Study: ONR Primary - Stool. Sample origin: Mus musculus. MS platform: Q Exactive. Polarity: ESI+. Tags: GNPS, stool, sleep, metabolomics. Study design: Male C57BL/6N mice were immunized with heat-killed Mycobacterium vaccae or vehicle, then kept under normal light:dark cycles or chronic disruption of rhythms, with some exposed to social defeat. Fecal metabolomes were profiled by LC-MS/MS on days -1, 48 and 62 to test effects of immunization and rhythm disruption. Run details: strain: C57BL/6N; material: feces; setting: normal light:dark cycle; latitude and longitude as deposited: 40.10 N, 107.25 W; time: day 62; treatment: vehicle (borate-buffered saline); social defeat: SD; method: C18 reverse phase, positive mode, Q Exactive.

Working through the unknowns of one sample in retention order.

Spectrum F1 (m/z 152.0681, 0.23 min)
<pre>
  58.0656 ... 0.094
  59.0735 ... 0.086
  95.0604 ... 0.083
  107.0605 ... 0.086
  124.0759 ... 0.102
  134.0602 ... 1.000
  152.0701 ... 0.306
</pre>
Best ion formula, uncertain: C8H10NO2+. Estimated probability 0.85.
Possible structures for C8H11NO3 [M+H-H2O]+ (probability): 0.12 pyridoxine, Cc1ncc(CO)c(CO)c1O; 0.88 other
Fragment ions: 152.0701: precursor; 134.0602: C8H8NO+; 124.0759: C7H10NO+

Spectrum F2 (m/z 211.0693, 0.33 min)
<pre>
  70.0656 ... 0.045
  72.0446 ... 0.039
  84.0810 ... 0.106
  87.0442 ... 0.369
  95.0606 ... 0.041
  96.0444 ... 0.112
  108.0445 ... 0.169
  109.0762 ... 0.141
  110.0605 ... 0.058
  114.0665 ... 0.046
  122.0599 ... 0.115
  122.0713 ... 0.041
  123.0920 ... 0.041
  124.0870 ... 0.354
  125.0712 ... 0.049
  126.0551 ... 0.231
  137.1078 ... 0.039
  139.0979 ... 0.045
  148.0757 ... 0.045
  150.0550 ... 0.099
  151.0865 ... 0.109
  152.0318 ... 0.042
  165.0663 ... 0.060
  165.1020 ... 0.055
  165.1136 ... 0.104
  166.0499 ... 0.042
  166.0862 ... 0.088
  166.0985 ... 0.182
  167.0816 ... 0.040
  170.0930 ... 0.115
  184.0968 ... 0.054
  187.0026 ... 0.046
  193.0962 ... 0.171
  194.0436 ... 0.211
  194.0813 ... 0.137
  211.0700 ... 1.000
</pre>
Mass differences fit NH3 to 194.0436. Small ions: 126.0551 C6H8NO2+, 125.0712 C6H9N2O+, 110.0605 C6H8NO+, 109.0762 C6H9N2+, 96.0444 C5H6NO+, 95.0606 C5H7N2+, 87.0442 C4H7O2+, 84.0810 C5H10N+, 72.0446 C3H6NO+, 70.0656 C4H8N+. Commonly read as 84.0810 (lysine or pipecolate immonium), though other structures fit.

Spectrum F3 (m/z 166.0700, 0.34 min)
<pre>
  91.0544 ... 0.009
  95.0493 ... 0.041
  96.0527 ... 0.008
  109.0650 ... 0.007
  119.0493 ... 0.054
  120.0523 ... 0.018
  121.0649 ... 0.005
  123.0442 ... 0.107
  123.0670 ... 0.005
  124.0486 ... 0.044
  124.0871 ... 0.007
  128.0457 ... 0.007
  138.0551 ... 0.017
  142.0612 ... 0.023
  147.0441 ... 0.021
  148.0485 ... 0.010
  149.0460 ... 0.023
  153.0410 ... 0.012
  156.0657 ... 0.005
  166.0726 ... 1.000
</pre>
Small ions: 91.0544 C7H7+.

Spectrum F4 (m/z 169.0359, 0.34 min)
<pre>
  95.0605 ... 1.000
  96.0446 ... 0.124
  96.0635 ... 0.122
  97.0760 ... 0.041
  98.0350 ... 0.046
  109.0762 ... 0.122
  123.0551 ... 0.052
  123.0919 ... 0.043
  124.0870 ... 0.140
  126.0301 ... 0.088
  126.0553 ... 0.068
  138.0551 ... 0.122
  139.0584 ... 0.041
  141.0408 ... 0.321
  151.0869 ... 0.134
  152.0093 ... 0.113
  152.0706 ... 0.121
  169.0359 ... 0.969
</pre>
Ion formula C5H5N4O3+; adduct and structure open.

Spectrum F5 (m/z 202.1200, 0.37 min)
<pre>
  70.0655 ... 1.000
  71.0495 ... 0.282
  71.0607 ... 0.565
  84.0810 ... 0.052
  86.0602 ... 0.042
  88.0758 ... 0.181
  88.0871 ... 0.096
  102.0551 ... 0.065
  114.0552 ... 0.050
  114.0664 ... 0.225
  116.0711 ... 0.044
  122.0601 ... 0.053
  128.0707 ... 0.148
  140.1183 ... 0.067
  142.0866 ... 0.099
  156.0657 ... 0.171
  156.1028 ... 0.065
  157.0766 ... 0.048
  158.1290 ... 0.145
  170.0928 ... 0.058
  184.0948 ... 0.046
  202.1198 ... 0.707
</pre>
Small ions: 158.1290 C7H16N3O+, 156.1028 C8H14NO2+, 156.0657 C7H10NO3+, 142.0866 C7H12NO2+, 140.1183 C7H14N3+, 128.0707 C6H10NO2+, 122.0601 C7H8NO+, 114.0664 C4H8N3O+, 102.0551 C4H8NO2+, 88.0871 C3H10N3+, 88.0758 C4H10NO+, 84.0810 C5H10N+, 71.0607 C3H7N2+, 71.0495 C4H7O+, 70.0655 C4H8N+. Commonly read as 70.0655 (proline immonium), though other structures fit.

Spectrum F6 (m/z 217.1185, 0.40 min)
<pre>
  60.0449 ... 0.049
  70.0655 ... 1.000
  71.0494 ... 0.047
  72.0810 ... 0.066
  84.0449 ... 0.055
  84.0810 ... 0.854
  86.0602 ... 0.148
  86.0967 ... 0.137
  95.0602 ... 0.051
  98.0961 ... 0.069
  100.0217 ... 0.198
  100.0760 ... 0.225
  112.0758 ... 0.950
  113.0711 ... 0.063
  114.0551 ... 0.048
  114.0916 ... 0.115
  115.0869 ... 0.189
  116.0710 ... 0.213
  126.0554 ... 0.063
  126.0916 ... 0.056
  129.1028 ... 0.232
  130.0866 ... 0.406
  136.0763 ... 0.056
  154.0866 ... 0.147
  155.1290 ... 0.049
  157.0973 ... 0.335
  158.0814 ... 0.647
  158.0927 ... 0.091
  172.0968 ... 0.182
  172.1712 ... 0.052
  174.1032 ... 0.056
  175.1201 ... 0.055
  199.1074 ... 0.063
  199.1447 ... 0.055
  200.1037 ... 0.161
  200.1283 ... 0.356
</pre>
[M+H]+ of C9H16N2O4, probably 2,5-Bis(acetylamino)pentanoic acid, CC(=O)NCCCC(NC(C)=O)C(=O)O. Estimated probability 0.81.
Possible structures for C9H16N2O4 [M+H]+ (probability): 0.81 2,5-Bis(acetylamino)pentanoic acid, CC(=O)NCCCC(NC(C)=O)C(=O)O; 0.19 other
Fragment ions: 199.1074: C9H15N2O3+; 172.0968: C8H14NO3+; 158.0814: C7H12NO3+; 157.0973: C7H13N2O2+; 154.0866: C8H12NO2+; 136.0763: C8H10NO+; 130.0866: C6H12NO2+; 129.1028: C6H13N2O+; 126.0916: C7H12NO+; 126.0554: C6H8NO2+; 116.0710: C5H10NO2+; 115.0869: C5H11N2O+; 114.0916: C6H12NO+; 114.0551: C5H8NO2+; 113.0711: C5H9N2O+; 112.0758: C6H10NO+; 100.0760: C5H10NO+ (*CCCNC(C)=O); 98.0961: C6H12N+; 95.0602: C5H7N2+; 86.0967: C5H12N+; 86.0602: C4H8NO+ (*CCNC(C)=O); 84.0810: C5H10N+; 84.0449: C4H6NO+; 72.0810: C4H10N+; 71.0494: C4H7O+; 70.0655: C4H8N+; 60.0449: C2H6NO+

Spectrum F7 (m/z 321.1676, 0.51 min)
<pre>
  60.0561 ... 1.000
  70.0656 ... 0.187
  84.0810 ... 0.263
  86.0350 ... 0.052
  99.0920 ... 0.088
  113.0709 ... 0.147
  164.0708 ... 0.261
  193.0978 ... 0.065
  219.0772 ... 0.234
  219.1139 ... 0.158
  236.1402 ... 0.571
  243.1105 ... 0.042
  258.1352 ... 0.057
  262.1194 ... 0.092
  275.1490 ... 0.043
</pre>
Ranked ion formulas (unconfirmed): C14H21N6O3+ 0.09. Small ions: 113.0709 C5H9N2O+, 99.0920 C5H11N2+, 84.0810 C5H10N+, 70.0656 C4H8N+. Commonly read as 84.0810 (lysine or pipecolate immonium), 70.0656 (proline immonium), though other structures fit.

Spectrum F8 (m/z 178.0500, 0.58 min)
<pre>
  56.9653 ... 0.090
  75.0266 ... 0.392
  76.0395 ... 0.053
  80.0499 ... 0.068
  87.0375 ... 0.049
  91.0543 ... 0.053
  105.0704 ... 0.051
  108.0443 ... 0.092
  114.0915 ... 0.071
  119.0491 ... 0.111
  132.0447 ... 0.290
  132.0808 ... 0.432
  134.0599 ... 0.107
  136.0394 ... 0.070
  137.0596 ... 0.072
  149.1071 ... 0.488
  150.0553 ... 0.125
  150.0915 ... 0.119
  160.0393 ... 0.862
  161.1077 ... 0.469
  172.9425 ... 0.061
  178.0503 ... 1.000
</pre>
Best ion formula, uncertain: C9H8NO3+.

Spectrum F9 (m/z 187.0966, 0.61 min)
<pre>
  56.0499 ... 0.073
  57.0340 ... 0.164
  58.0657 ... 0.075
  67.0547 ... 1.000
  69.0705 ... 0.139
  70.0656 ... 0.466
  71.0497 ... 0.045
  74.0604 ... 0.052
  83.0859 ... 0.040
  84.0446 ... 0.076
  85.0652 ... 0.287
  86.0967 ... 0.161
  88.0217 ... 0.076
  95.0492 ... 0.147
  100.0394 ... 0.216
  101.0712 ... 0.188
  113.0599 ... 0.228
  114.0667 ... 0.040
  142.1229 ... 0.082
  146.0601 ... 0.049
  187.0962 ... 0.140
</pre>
Small ions: 113.0599 C6H9O2+, 95.0492 C6H7O+, 85.0652 C5H9O+, 70.0656 C4H8N+, 69.0705 C5H9+, 67.0547 C5H7+, 58.0657 C3H8N+, 57.0340 C3H5O+, 56.0499 C3H6N+. Commonly read as 70.0656 (proline immonium), though other structures fit.

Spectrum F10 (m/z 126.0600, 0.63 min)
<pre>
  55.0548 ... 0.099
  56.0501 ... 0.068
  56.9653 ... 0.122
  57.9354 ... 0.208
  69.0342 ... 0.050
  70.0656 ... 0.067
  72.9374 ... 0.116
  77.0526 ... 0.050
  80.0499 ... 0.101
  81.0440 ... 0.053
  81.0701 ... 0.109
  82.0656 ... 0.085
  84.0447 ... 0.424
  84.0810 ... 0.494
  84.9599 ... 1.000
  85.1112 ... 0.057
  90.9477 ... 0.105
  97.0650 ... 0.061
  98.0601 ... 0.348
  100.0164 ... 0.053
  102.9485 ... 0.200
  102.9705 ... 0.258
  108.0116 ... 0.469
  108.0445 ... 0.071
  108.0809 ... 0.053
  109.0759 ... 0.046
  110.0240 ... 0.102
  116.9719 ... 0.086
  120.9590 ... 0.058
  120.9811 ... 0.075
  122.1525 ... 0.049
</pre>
No annotation.

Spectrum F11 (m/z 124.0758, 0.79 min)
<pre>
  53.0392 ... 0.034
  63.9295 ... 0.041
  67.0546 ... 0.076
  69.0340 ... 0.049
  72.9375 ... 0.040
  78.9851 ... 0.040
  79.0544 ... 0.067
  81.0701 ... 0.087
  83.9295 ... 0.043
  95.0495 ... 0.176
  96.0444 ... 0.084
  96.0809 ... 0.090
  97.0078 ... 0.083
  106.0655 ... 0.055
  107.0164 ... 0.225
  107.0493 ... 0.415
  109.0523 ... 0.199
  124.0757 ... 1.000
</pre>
Likely formula C7H9NO ([M+H]+, ion C7H10NO+). Estimated probability 0.86.
Possible structures for C7H9NO [M+H]+ (probability): 0.22 2-Amino-4-methylphenol, Cc1ccc(O)c(N)c1; 0.08 5-Amino-2-methylphenol, Cc1ccc(N)cc1O; 0.06 4-amino-2-methylphenol, Cc1cc(N)ccc1O; 0.64 other
Fragment ions: 124.0757: precursor; 109.0523: C6H7NO+•; 107.0493: C7H7O+; 106.0655: C7H8N+; 96.0809: C6H10N+; 96.0444: C5H6NO+; 95.0495: C6H7O+; 81.0701: C6H9+; 79.0544: C6H7+; 69.0340: C4H5O+; 67.0546: C5H7+; 53.0392: C4H5+

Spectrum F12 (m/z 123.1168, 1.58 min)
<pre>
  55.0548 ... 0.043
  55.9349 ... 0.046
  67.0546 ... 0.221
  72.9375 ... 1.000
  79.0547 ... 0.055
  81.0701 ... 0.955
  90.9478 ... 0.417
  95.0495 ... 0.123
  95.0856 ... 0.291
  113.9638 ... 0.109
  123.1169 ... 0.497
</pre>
Best ion formula, uncertain: C9H15+. May be an in-source fragment.

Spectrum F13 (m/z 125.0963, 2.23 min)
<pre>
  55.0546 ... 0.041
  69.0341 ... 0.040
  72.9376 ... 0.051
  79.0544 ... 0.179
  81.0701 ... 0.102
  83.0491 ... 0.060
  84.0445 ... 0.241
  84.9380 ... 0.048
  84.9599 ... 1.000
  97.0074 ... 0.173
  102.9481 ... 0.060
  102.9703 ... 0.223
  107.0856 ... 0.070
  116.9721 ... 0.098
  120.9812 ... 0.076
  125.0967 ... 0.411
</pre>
Likely formula C8H12O ([M+H]+, ion C8H13O+).

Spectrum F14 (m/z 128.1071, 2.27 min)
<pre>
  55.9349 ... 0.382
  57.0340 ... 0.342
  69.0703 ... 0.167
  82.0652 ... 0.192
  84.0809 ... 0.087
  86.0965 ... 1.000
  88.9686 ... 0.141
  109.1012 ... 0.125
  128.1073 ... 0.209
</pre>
Likely formula C7H13NO ([M+H]+, ion C7H14NO+). Estimated probability 0.70.
Possible structures for C7H13NO [M+H]+ (probability): 0.24 1-acetylpiperidine, CC(=O)N1CCCCC1; 0.17 N-[(E)-pent-1-enyl]acetamide, CCCC=CNC(C)=O; 0.06 N-[(E)-pent-2-en-2-yl]acetamide, CCC=C(C)NC(C)=O; 0.04 N-[(E)-pent-2-en-3-yl]acetamide, CC=C(CC)NC(C)=O; 0.49 other
Fragment ions: 128.1073: precursor; 86.0965: C5H12N+; 84.0809: C5H10N+; 82.0652: C5H8N+; 69.0703: C5H9+; 57.0340: C3H5O+

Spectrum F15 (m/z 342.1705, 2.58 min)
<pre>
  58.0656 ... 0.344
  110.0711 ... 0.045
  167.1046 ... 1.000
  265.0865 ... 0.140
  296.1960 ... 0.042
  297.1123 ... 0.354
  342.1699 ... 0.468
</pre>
Ion formula C20H24NO4+; adduct and structure open.

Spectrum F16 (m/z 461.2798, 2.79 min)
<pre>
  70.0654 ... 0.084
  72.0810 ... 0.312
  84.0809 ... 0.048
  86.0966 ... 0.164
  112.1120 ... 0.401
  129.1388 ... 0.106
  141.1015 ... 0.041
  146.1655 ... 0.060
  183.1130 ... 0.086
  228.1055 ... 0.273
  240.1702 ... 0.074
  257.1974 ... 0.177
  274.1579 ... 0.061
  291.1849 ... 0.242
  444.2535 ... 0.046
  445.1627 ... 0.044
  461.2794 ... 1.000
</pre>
Ranked ion formulas (unconfirmed): C21H41N4O5S+ 0.71. If right, neutral C21H40N4O5S, [M+H]+. If C21H41N4O5S+: assigned ions: 444.2535 C21H38N3O5S+, 291.1849 C12H27N4O2S+, 274.1579 C12H24N3O2S+, 257.1974 C12H25N4O2+, 240.1702 C12H22N3O2+, 228.1055 C11H18NO2S+, 183.1130 C9H15N2O2+, 146.1655 C7H20N3+, 141.1015 C7H13N2O+, 129.1388 C7H17N2+, 112.1120 C7H14N+, 86.0966 C5H12N+, 84.0809 C5H10N+, 72.0810 C4H10N+, 70.0654 C4H8N+. Mass differences fit NH3 to 444.2535.
